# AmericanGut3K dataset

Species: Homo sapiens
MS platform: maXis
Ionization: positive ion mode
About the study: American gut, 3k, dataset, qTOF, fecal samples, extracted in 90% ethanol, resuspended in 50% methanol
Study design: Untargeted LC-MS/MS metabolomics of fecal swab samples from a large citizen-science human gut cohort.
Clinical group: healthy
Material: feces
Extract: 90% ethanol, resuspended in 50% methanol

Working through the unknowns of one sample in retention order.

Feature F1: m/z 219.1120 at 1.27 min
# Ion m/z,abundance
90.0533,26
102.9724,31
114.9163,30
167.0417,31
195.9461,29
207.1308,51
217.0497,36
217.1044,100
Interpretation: Ion formula probably C12H15N2O2+. This scan alone may not settle the call.

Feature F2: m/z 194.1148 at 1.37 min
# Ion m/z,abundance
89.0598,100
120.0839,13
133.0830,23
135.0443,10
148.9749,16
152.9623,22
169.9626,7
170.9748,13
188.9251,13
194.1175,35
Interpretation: Ion formula probably C9H17NNaO2+. Another ion of the same compound would help confirm this.

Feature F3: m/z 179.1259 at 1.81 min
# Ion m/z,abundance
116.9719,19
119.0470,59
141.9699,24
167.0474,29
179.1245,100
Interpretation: Ion formula probably C11H16NO+. The selected precursor is its M+1 isotope peak.

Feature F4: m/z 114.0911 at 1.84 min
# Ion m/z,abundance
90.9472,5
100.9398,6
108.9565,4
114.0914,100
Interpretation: Composition C6H12NO+; not identified further. This scan alone may not settle the call.

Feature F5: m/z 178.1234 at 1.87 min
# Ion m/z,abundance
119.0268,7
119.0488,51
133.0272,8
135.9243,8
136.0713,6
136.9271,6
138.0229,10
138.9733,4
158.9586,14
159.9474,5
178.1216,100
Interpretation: Composition C11H16NO+; not identified further. This scan alone may not settle the call.

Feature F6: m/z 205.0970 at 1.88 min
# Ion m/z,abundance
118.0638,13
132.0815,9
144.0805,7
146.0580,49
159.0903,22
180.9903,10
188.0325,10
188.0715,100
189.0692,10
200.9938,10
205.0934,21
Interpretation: Composition C11H13N2O2+; not identified further. This scan alone may not settle the call.

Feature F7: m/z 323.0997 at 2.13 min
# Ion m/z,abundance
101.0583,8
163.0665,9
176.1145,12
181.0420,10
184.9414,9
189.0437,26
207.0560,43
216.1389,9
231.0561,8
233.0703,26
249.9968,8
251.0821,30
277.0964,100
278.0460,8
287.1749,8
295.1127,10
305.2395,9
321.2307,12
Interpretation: Ion formula probably C11H20N2O7P+. This scan alone may not settle the call.

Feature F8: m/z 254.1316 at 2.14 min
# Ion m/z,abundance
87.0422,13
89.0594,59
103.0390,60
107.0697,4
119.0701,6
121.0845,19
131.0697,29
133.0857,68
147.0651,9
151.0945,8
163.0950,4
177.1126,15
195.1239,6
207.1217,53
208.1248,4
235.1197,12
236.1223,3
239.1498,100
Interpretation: Unassigned.

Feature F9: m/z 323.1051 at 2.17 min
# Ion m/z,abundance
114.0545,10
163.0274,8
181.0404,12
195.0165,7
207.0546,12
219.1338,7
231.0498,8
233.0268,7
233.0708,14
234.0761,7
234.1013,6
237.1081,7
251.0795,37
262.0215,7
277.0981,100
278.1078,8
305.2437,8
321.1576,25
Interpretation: Neutral losses: CH2O2 to 277.0981. Fragments with one fitting formula: 114.0545 C5H8NO2+.

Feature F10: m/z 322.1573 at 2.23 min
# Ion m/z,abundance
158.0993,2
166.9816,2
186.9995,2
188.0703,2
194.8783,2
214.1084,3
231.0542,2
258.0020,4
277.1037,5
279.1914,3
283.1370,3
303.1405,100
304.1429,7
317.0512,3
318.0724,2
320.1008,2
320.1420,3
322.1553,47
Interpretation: Formula candidates: C16H24N3O2S+, score 0.32.

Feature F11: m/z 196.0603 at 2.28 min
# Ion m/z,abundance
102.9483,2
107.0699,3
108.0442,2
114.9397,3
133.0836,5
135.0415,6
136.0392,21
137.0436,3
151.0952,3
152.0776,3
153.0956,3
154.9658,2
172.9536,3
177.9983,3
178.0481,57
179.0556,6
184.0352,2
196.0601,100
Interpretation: Composition C9H10NO4+; not identified further. This scan alone may not settle the call.

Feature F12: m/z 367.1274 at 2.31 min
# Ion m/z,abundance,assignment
84.9137,5,
91.0548,4,C7H7+
145.0157,5,
163.0295,5,
168.0084,4,
181.0348,6,
189.0430,6,
207.0215,5,
207.0517,12,C10H9NO4+•
233.0499,6,
234.0021,5,
251.0824,19,C15H11N2O2+
252.0803,5,C19H10N+
259.0928,4,
277.0934,31,C14H15NO5+•
317.0587,5,
321.1217,100,C19H17N2O3+
322.1241,8,
Interpretation: Ion formula probably C20H19N2O5+. This scan alone may not settle the call. Confidence 0.78.

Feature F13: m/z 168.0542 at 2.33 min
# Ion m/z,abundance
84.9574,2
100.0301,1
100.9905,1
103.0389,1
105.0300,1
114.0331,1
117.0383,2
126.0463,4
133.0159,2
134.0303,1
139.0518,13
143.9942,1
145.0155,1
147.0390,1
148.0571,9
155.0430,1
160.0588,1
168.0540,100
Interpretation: Neutral losses: H2O + NH3 to 133.0159.

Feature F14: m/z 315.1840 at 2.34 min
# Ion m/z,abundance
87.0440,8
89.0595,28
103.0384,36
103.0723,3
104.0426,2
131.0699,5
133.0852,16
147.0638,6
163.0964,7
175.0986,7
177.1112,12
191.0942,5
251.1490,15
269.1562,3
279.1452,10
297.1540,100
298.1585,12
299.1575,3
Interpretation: Likely magnesium adduct ion: MgC15H31O3S+. Confidence 0.50.

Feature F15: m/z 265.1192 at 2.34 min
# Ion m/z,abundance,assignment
84.0444,15,C4H6NO+
91.0522,10,
101.0739,4,
104.0531,7,
129.0646,15,C5H9N2O2+
130.0488,100,C5H8NO3+
131.0522,9,
136.0752,10,C8H10NO+
147.0753,15,C5H11N2O3+
150.0742,5,
164.9919,5,
179.0262,4,
205.0700,5,
222.9915,7,
247.1029,11,
248.0904,7,C13H14NO4+
256.9414,5,
265.1192,8,C13H17N2O4+ precursor
Interpretation: Ion formula probably C13H17N2O4+. This scan alone may not settle the call. Confidence 0.74.

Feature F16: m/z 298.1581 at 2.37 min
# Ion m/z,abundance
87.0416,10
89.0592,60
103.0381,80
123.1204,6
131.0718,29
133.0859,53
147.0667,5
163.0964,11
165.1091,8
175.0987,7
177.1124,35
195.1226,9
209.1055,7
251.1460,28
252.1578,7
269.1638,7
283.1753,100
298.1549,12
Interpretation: Fragments with one fitting formula: 103.0381 C4H7O3+, 89.0592 C4H9O2+.

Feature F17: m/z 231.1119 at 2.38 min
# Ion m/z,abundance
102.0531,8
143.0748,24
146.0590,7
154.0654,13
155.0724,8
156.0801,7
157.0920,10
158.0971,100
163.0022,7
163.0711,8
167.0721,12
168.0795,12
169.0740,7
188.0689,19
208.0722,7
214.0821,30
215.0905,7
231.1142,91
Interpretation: Formula candidates: C13H15N2O2+, score 0.91. The first would be C13H14N2O2 as [M+H]+. Assuming C13H15N2O2+: fragments: 168.0795 C12H10N+, 158.0971 C11H12N+, 156.0801 C11H10N+, 154.0654 C11H8N+, 146.0590 C9H8NO+. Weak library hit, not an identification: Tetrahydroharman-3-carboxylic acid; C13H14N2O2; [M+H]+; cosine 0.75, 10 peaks.

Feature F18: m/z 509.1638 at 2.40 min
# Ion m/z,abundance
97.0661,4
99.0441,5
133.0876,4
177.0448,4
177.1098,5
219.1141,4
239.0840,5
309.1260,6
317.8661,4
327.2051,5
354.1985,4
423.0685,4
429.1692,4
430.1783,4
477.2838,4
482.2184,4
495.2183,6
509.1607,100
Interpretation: Ion formula probably C22H30NaO12+. This scan alone may not settle the call.

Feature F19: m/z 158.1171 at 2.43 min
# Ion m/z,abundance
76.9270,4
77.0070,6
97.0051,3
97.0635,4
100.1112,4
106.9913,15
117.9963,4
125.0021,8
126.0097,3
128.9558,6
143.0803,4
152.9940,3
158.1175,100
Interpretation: Ion formula probably C8H16NO2+. This scan alone may not settle the call.

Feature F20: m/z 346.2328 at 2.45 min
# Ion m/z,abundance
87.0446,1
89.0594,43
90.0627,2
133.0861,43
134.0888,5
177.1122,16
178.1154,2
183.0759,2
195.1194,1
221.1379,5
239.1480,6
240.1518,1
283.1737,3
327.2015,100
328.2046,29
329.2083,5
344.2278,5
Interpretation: Fragments with one fitting formula: 89.0594 C4H9O2+.

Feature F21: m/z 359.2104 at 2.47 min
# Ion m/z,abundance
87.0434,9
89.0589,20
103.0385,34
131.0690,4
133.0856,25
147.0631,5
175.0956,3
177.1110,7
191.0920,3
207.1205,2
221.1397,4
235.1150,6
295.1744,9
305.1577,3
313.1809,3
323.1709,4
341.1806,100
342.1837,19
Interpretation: Likely magnesium adduct ion: MgC17H35O4S+. Confidence 0.81.

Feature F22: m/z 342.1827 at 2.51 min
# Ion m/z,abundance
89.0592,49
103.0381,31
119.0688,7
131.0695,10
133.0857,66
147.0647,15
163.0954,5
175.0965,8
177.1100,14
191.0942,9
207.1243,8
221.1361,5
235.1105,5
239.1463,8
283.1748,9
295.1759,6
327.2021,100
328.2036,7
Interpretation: Likely magnesium adduct ion: MgC18H28N3S+. Confidence 0.64.

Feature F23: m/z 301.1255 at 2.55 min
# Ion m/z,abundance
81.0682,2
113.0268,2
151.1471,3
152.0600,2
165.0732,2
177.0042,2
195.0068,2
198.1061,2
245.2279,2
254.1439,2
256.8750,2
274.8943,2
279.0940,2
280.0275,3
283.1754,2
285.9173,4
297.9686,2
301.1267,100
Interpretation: Ion formula probably C12H22NaO7+. Another ion of the same compound would help confirm this.

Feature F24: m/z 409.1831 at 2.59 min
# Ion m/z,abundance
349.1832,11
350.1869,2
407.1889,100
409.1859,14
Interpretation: Ion formula probably C16H34KO9+. Another ion of the same compound would help confirm this. Some main peaks are unassigned, so the spectrum may be mixed.

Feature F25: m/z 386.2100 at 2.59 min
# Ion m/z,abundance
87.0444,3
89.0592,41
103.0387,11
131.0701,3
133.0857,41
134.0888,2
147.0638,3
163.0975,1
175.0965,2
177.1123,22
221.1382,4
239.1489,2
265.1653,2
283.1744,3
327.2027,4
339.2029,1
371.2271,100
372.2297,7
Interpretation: Likely magnesium adduct ion: MgC13H34N2O9+. This scan alone may not settle the call. Confidence 0.70.
